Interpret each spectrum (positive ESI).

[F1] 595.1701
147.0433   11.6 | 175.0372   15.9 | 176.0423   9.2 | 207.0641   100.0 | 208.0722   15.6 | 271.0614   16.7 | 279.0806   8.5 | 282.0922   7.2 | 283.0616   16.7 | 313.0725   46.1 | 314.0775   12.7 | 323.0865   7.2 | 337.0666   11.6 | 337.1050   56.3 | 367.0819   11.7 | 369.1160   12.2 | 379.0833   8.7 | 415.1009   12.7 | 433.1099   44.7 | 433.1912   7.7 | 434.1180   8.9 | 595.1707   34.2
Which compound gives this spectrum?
Ion formula probably C27H31O15+. Confidence 0.82. Retention time: 148 s.
Peak formulas, by exact mass: 147.0433 C9H7O2+; 175.0372 C10H7O3+; 207.0641 C11H11O4+; 271.0614 C15H11O5+; 279.0806 C21H11O+; 283.0616 C16H11O5+; 313.0725 C17H13O6+; 337.1050 C20H17O5+; 367.0819 C20H15O7+; 369.1160 C17H21O9+; 379.0833 C14H19O12+; 415.1009 C21H19O9+ loss of C6H12O6; 433.1099 C21H21O10+ loss of C6H10O5; 595.1707 precursor

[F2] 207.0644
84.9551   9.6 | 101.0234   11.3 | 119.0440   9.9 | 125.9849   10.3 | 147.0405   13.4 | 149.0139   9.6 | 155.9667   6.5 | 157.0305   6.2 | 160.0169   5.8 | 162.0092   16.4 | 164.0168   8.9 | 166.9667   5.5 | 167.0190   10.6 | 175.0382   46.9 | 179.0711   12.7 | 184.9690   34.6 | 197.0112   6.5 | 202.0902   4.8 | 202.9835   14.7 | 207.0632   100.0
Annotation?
Likely formula C11H10O4 ([M+H]+, ion C11H11O4+). Retention time: 151 s.

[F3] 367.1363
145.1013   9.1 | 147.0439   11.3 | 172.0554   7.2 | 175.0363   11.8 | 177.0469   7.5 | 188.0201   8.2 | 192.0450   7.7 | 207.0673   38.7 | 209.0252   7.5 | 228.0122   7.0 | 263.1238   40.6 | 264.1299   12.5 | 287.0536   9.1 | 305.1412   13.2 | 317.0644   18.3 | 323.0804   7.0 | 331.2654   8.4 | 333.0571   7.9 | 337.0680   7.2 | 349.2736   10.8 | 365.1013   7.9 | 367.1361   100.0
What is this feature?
Ion formula probably C16H24NaO8+. A better scan would help confirm this. Retention time: 125 s.

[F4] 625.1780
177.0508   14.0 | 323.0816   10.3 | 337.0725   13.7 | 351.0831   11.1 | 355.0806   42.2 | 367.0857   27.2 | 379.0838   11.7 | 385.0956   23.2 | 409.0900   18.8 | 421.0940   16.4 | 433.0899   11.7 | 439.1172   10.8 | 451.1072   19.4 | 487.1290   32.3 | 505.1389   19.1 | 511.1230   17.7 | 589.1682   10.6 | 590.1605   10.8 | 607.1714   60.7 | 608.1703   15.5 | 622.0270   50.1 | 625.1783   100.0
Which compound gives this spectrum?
Ion formula C28H33O16+; adduct and structure open. Confidence 0.98. Retention time: 137 s.
Peak formulas, by exact mass: 323.0816 C8H19O13+; 337.0725 C19H13O6+; 351.0831 C20H15O6+; 355.0806 C19H15O7+; 367.0857 C13H19O12+; 379.0838 C14H19O12+; 385.0956 C13H21O13+; 421.0940 C16H21O13+; 451.1072 C17H23O14+ loss of C11H10O2; 487.1290 C17H27O16+ loss of C11H6; 511.1230 C26H23O11+ loss of C2H10O5; 625.1783 precursor

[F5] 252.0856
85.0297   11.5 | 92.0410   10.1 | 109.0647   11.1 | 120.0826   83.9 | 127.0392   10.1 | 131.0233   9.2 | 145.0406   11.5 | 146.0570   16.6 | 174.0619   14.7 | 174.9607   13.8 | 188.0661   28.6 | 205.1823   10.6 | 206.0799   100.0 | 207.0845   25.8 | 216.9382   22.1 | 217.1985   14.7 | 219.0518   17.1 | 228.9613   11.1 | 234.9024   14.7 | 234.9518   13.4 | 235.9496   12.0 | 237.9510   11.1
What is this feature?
Ion formula probably C12H14NO5+. Retention time: 136 s.

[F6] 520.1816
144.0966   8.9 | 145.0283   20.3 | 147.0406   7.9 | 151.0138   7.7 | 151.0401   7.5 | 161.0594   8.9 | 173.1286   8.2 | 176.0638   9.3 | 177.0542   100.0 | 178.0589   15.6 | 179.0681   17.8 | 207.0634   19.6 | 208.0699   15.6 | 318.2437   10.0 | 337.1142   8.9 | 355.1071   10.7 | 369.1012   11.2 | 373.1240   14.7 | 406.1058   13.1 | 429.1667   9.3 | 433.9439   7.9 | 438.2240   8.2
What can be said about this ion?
Likely formula C25H29NO11 ([M+H]+, ion C25H30NO11+). Class: Carboxylic acids and derivatives. A better scan would help confirm this. Confidence 0.90. Retention time: 147 s.
Peak formulas, by exact mass: 145.0283 C9H5O2+; 151.0401 C8H7O3+; 161.0594 C10H9O2+; 177.0542 C10H9O3+; 207.0634 C11H11O4+; 337.1142 C13H21O10+ loss of C12H9NO
Chance of each structure for C25H29NO11 [M+H]+: COc1cc(C(O)C(CO)Oc2ccc(C=CC(=O)NC(CCC(=O)O)C(=O)O)cc2OC)ccc1O (in silico) (19%); none of these (81%)

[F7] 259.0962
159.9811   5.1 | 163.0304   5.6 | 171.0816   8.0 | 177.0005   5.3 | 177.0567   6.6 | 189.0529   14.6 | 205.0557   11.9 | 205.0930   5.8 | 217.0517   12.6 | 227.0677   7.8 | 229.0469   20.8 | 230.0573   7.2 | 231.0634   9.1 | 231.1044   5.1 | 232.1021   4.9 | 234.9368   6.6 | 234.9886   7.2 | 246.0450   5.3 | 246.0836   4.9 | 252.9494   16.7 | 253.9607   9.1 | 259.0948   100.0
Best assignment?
Ion formula C15H15O4+; adduct and structure open. Retention time: 133 s.

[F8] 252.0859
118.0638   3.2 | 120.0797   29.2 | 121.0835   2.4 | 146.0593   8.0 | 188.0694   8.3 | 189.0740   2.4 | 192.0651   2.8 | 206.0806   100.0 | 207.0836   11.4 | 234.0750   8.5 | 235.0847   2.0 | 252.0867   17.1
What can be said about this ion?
Likely n-carboxyacetyl-d-phenylalanine, O=C(O)CC(=O)NC(Cc1ccccc1)C(=O)O (C12H13NO5, [M+H]+). Class: Carboxylic acids and derivatives. Confidence 0.74. Retention time: 134 s.
Peak formulas, by exact mass: 120.0797 C8H10N+ phenylalanine immonium; 146.0593 C9H8NO+ loss of C3H6O4; 188.0694 C11H10NO2+ loss of CH2O2 + H2O; 206.0806 C11H12NO3+ loss of CH2O2; 234.0750 C12H12NO4+ loss of H2O; 252.0867 precursor
Chance of each structure for C12H13NO5 [M+H]+: n-carboxyacetyl-d-phenylalanine, O=C(O)CC(=O)NC(Cc1ccccc1)C(=O)O (74%); none of these (26%)

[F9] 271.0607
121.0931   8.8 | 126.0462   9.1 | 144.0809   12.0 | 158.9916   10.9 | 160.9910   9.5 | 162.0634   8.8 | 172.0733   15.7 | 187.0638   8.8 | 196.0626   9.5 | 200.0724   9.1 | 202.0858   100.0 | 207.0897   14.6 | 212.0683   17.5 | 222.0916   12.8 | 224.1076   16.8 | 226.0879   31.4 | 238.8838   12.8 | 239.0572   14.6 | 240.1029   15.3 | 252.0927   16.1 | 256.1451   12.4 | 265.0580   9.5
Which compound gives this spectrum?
No confident match or formula. Retention time: 135 s.

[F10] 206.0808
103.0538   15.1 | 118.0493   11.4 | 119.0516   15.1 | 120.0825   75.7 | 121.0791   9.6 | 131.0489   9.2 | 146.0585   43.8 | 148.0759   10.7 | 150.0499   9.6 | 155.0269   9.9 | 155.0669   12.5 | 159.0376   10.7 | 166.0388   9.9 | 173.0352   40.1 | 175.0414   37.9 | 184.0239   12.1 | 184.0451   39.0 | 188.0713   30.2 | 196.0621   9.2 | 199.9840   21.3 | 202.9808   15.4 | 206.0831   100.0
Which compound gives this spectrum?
Precursor loses H2O to 188.0713, C2H4O2 to 146.0585, C2H5NO2 to 131.0489. Retention time: 134 s.

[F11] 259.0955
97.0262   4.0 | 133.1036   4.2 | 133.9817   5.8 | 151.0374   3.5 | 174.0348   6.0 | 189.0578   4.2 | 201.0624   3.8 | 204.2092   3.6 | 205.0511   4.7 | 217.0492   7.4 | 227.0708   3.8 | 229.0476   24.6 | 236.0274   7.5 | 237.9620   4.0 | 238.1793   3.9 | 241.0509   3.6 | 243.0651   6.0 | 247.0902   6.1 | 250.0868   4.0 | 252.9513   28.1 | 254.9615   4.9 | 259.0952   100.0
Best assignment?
Ion formula C15H15O4+; adduct and structure open. A better scan would help confirm this. Retention time: 136 s.

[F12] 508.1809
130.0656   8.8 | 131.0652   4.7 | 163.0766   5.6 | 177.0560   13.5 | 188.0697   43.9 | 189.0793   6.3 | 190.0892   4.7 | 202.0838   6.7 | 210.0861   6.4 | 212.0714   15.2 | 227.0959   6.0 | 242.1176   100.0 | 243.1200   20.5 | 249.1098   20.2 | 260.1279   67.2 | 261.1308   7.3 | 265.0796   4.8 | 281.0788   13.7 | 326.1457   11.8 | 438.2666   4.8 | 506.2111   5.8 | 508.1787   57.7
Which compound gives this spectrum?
Likely formula C24H29NO11 ([M+H]+, ion C24H30NO11+). Confidence 0.87. Retention time: 145 s.
Peak formulas, by exact mass: 130.0656 C9H8N+; 163.0766 C10H11O2+; 177.0560 C10H9O3+; 188.0697 C11H10NO2+; 212.0714 C13H10NO2+; 242.1176 C15H16NO2+; 249.1098 C14H17O4+; 260.1279 C15H18NO3+; 281.0788 C17H13O4+; 326.1457 C12H24NO9+ loss of C12H6O2; 508.1787 precursor

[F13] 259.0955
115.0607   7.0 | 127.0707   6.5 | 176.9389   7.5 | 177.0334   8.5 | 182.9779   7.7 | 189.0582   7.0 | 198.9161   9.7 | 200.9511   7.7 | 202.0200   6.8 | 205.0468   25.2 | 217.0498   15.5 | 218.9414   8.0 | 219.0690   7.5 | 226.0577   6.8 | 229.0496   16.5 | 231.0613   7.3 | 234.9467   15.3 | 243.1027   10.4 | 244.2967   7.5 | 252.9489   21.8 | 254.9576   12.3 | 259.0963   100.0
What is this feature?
Ion formula C15H15O4+; adduct and structure open. A better scan would help confirm this. Retention time: 135 s.

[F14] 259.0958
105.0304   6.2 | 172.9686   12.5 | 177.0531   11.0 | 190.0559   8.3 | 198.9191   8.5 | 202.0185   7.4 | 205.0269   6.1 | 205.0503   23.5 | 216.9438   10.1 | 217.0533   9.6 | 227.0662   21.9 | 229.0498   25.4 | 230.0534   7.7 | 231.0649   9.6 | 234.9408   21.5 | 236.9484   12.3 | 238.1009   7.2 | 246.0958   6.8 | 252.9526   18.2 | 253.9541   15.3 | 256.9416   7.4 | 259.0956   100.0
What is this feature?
Ion formula probably C15H15O4+. Retention time: 132 s.

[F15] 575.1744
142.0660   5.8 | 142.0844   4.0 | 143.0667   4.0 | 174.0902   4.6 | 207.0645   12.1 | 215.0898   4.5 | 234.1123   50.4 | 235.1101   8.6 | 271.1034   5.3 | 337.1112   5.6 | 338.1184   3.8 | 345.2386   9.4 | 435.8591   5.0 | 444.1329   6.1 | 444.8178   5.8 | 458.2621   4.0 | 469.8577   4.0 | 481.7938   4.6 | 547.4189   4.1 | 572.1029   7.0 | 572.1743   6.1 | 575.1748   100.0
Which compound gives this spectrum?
Ion formula probably C26H32NaO13+. A better scan would help confirm this. Retention time: 139 s.

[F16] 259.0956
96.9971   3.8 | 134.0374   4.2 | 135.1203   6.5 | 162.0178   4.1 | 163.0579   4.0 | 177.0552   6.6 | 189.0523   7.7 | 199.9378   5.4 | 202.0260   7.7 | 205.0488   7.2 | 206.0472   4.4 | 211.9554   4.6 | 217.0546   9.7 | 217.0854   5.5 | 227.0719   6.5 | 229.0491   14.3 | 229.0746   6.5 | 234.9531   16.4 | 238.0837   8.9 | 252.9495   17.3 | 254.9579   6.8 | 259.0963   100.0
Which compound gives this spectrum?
Ion formula probably C15H15O4+. Retention time: 137 s.

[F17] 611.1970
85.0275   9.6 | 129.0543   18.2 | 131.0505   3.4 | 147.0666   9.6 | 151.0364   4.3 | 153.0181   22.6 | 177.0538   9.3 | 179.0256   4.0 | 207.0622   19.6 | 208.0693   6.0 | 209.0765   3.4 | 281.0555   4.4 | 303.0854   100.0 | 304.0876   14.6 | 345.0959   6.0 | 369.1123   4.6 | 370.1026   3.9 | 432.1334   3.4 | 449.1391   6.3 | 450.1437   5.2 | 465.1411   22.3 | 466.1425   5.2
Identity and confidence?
[M+H]+ of C28H34O15; a weak lead is Hesperidin, COc1ccc(C2CC(=O)c3c(O)cc(OC4OC(COC5OC(C)C(O)C(O)C5O)C(O)C(O)C4O)cc3O2)cc1O or something close to it. Confidence 0.65. Retention time: 147 s.
Peak formulas, by exact mass: 85.0275 C4H5O2+; 129.0543 C6H9O3+; 153.0181 C7H5O4+; 177.0538 C10H9O3+; 303.0854 C16H15O6+; 345.0959 C18H17O7+; 465.1411 C22H25O11+ loss of C6H10O4
Chance of each structure for C28H34O15 [M+H]+: Hesperidin, COc1ccc(C2CC(=O)c3c(O)cc(OC4OC(COC5OC(C)C(O)C(O)C5O)C(O)C(O)C4O)cc3O2)cc1O (65%); Neohesperidin, COc1ccc(C2CC(=O)c3c(O)cc(OC4OC(CO)C(O)C(O)C4OC4OC(C)C(O)C(O)C4O)cc3O2)cc1O (4%); Clematin, COc1cc(C2CC(=O)c3c(O)cc(OC4OC(COC5OC(C)C(O)C(O)C5O)C(O)C(O)C4O)cc3O2)ccc1O (4%); none of these (27%)

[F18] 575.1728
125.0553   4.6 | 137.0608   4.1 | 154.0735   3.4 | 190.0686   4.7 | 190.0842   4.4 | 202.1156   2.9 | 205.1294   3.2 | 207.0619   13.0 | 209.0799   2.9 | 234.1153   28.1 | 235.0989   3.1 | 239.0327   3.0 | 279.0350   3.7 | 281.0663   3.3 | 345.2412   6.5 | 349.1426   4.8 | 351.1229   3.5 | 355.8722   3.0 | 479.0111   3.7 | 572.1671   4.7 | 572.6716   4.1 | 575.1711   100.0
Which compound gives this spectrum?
Ion formula probably C26H32NaO13+. A better scan would help confirm this. Retention time: 140 s.

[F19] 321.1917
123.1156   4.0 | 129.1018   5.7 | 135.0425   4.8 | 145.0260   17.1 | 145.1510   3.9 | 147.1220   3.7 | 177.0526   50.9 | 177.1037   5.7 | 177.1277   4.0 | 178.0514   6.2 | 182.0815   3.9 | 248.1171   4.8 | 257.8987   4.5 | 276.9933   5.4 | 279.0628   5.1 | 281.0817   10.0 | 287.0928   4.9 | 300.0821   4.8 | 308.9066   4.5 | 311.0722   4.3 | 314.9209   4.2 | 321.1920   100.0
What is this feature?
Likely formula C16H24N4O3 ([M+H]+, ion C16H25N4O3+). A better scan would help confirm this. Confidence 0.77. Retention time: 129 s.
Peak formulas, by exact mass: 123.1156 C9H15+ loss of C7H10N4O3; 129.1018 C6H13N2O+ loss of C10H12N2O2; 177.1277 C12H17O+ loss of C4H8N4O2; 182.0815 C9H12NO3+ loss of C7H13N3; 321.1920 precursor
Chance of each structure for C16H24N4O3 [M+H]+: COc1cc(C=CC(=O)NCCCCCNC(=N)N)ccc1O (in silico) (15%); none of these (85%)

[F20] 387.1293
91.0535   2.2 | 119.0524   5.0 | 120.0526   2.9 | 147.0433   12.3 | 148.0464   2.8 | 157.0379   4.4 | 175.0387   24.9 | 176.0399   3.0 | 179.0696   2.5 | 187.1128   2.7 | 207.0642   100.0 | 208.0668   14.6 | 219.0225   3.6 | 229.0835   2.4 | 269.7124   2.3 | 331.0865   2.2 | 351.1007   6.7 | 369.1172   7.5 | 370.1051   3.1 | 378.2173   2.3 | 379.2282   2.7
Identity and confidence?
Likely formula C17H22O10 ([M+H]+, ion C17H23O10+). A better scan would help confirm this. Confidence 0.78. Retention time: 129 s.
Peak formulas, by exact mass: 147.0433 C9H7O2+; 175.0387 C10H7O3+; 207.0642 C11H11O4+ loss of C6H12O6; 369.1172 C17H21O9+ loss of H2O

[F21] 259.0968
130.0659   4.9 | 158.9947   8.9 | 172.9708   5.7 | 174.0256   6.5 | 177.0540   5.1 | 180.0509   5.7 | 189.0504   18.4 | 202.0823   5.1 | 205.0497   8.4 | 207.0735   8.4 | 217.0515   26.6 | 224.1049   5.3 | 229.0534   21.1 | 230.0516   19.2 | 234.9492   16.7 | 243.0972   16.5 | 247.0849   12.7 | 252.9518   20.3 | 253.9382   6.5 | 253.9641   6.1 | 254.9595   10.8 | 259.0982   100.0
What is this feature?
Ion formula probably C15H15O4+. Some main peaks are unassigned, so the spectrum may be mixed. Retention time: 138 s.

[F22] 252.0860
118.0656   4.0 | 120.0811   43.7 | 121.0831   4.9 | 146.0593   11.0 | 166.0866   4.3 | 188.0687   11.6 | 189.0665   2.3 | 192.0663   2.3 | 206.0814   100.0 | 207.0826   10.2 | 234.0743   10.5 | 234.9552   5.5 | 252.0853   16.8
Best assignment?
Likely n-carboxyacetyl-d-phenylalanine, O=C(O)CC(=O)NC(Cc1ccccc1)C(=O)O (C12H13NO5, [M+H]+). Class: Carboxylic acids and derivatives. Confidence 0.74. Retention time: 135 s.
Peak formulas, by exact mass: 118.0656 C8H8N+ loss of C4H6O5; 120.0811 C8H10N+ phenylalanine immonium; 146.0593 C9H8NO+ loss of C3H6O4; 166.0866 C9H12NO2+ (*NC(Cc1ccccc1)C(=O)O); 188.0687 C11H10NO2+ loss of CH2O2 + H2O; 206.0814 C11H12NO3+ loss of CH2O2; 234.0743 C12H12NO4+ loss of H2O; 252.0853 precursor
Chance of each structure for C12H13NO5 [M+H]+: n-carboxyacetyl-d-phenylalanine, O=C(O)CC(=O)NC(Cc1ccccc1)C(=O)O (74%); none of these (26%)

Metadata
Organism or sample type: Citrus sinensis
Instrument: maXis 4G
Preparation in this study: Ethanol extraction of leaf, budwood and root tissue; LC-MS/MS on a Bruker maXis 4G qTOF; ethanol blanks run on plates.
Strain: Parson Brown scion
Genotype: rootstock Sour Orange
Setting: orchard grove
Material: Budwood
Health: Survivor
Extract: ethanol
Disease rating: 1
Dataset: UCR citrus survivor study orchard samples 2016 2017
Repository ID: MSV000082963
